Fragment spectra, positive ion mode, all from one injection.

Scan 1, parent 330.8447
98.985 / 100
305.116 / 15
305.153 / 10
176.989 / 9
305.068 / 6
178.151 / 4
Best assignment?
Likely inorganic or metal-containing ion. This scan alone may not settle the call. Confidence 0.78. Retention 688 s.

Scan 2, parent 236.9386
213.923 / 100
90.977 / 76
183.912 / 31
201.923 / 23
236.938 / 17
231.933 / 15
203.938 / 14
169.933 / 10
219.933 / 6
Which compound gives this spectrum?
Likely inorganic or metal-containing ion. Confidence 0.80. Retention 687 s.

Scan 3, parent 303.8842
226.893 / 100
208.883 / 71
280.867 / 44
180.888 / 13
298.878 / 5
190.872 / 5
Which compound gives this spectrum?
Likely inorganic or metal-containing ion. Confidence 0.80. Retention 689 s.

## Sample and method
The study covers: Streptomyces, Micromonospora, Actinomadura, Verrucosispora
Mass spectrometer: Q Exactive
Method: Q Exactive, C18, positive mode
Medium: medium A1
Strain: PTE-070
Time: 7 days
Extract: ethyl acetate
Material: bacterial culture crude extract
Data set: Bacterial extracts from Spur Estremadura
